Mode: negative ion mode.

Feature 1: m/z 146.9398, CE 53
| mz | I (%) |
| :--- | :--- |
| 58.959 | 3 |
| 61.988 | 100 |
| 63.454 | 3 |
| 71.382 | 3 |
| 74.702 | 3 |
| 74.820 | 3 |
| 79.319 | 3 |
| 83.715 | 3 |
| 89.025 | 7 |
Reads as inorganic or metal-containing ion. This scan alone may not settle the call. Estimated probability 0.77. The spectrum may be mixed. Retention 26.2 min.

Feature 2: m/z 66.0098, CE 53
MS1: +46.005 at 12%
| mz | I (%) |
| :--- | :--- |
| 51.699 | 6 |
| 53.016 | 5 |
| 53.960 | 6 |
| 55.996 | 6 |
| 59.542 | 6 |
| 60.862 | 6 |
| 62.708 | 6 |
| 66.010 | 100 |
Tentative composition C2N3-. Retention 26.5 min.

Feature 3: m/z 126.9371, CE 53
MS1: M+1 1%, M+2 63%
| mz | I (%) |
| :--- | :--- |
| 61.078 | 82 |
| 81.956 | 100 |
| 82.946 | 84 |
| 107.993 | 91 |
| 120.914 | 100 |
Reads as inorganic or metal-containing ion. Estimated probability 0.65. Retention 27.0 min.

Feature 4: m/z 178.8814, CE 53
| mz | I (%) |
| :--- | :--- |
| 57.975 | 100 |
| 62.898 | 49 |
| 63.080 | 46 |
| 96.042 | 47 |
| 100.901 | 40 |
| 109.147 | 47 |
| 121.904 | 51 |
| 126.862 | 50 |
Reads as inorganic or metal-containing ion. Estimated probability 0.65. Retention 27.7 min.

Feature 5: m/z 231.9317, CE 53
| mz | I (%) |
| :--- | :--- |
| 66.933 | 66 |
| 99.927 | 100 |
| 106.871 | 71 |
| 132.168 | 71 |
Reads as inorganic or metal-containing ion. Estimated probability 0.65. Retention 27.0 min.

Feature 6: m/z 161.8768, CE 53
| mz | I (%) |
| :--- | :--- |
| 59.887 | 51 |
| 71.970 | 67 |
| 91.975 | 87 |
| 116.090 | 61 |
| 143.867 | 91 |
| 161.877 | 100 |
Reads as inorganic or metal-containing ion. Estimated probability 0.65. Retention 27.1 min.

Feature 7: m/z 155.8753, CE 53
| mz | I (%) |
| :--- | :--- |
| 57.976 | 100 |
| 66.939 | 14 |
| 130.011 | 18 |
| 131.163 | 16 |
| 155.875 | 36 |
Reads as inorganic or metal-containing ion. Estimated probability 0.65. Retention 26.7 min.

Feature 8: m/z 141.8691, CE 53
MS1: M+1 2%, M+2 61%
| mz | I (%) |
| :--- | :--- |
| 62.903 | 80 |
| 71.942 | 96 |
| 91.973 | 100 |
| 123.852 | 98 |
Reads as inorganic or metal-containing ion. Estimated probability 0.65. Retention 27.1 min.

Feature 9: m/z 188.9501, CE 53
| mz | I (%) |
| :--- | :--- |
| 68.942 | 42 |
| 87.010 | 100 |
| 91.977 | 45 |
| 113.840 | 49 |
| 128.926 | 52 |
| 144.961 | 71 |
Reads as inorganic or metal-containing ion. Estimated probability 0.65. The spectrum may be mixed. Retention 24.2 min.

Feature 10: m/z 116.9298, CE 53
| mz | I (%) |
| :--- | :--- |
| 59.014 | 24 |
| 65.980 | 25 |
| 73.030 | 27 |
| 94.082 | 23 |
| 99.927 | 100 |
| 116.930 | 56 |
Unassigned. The spectrum may be mixed. Retention 26.0 min.

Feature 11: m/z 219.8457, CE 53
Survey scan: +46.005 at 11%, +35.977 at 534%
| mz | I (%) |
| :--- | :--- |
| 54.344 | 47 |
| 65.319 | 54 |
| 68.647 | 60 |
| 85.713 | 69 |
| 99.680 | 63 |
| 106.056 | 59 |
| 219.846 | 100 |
Reads as inorganic or metal-containing ion. This scan alone may not settle the call. Estimated probability 0.69. Retention 27.5 min.

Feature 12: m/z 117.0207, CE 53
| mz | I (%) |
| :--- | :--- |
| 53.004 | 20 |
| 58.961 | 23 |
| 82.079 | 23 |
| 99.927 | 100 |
Reads as inorganic or metal-containing ion. Estimated probability 0.65. The spectrum may be mixed. Retention 26.3 min.

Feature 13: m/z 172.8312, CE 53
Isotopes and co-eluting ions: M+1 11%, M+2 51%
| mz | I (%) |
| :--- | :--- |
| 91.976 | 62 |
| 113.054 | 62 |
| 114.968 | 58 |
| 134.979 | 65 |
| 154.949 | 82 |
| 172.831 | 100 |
Reads as inorganic or metal-containing ion. Estimated probability 0.65. Retention 25.8 min.

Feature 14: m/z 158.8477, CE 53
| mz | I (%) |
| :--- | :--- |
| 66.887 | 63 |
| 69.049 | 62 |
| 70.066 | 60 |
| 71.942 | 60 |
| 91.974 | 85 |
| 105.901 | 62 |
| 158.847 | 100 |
Reads as inorganic or metal-containing ion. Estimated probability 0.65. Retention 25.6 min.

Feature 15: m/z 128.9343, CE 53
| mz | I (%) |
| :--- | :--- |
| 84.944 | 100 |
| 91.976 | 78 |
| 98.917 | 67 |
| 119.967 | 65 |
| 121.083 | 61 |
Reads as inorganic or metal-containing ion. Estimated probability 0.65. The spectrum may be mixed. Retention 26.4 min.

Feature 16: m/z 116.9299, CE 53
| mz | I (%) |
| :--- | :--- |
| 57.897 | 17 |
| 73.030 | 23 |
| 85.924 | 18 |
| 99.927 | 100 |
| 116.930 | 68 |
Reads as inorganic or metal-containing ion. Estimated probability 0.65. The spectrum may be mixed. Retention 27.6 min.

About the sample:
Species: Rattus norvegicus
Instrument: Thermo Q Exactive Orbitrap
Preparation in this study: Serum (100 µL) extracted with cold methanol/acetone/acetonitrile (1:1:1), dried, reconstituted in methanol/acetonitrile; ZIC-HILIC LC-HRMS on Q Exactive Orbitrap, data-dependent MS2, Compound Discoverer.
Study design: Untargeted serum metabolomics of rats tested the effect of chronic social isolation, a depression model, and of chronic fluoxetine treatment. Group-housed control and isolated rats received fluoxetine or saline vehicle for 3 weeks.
Sample metadata: time: 3 weeks treatment; material: serum; health: chronic social isolation (depression model); treatment: vehicle (saline)
Study: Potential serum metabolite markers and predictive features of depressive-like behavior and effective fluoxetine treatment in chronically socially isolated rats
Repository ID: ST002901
